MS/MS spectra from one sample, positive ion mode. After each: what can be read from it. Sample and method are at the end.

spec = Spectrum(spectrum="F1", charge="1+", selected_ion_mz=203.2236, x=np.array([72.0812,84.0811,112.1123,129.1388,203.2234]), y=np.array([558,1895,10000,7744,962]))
[M+H]+ of C10H26N4: Spermine, NCCCNCCCCNCCCN. Much of the strong signal is not assigned to this ion. RT 7.8 min.

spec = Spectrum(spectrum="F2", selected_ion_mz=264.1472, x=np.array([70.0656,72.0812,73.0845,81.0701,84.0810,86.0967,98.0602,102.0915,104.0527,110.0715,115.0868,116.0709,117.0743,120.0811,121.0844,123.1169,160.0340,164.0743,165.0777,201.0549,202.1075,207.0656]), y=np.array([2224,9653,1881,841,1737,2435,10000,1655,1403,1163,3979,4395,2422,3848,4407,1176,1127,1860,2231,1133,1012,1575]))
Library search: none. Candidate ion formulas, none certain: C12H18N5O2+ (73% of fragment height). By mass alone: 123.1169 C9H15+, 120.0811 C8H10N+, 116.0709 C5H10NO2+, 115.0868 C5H11N2O+, 102.0915 C5H12NO+, 98.0602 C5H8NO+, 86.0967 C5H12N+, 84.0810 C5H10N+, 81.0701 C6H9+, 72.0812 C4H10N+, 70.0656 C4H8N+. Commonly read as 120.0811 (phenylalanine immonium), 86.0967 (leucine or isoleucine immonium), 84.0810 (lysine or pipecolate immonium), though other structures fit. RT 7.7 min.

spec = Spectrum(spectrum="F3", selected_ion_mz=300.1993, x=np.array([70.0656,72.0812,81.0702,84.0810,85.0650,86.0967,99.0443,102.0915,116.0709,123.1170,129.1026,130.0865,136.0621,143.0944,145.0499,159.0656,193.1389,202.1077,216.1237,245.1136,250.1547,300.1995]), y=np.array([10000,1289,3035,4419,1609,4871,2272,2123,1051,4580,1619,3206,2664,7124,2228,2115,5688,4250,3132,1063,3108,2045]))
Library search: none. Formula: undetermined. By mass alone: 130.0865 C6H12NO2+, 129.1026 C6H13N2O+, 123.1170 C9H15+, 116.0709 C5H10NO2+, 102.0915 C5H12NO+, 99.0443 C5H7O2+, 86.0967 C5H12N+, 85.0650 C5H9O+, 84.0810 C5H10N+, 81.0702 C6H9+, 72.0812 C4H10N+, 70.0656 C4H8N+. Commonly read as 86.0967 (leucine or isoleucine immonium), 84.0810 (lysine or pipecolate immonium), 70.0656 (proline immonium), though other structures fit. RT 7.7 min.

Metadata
Species: Solanum lycopersicum
Acquired on: Q Exactive
Preparation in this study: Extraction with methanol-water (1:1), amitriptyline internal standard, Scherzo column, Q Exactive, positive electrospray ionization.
Sample: material: Placenta; method: Scherzo column, positive ESI, Q Exactive; extract: methanol-water (1:1)
Data set: Tomato Endophyte Positive Mode
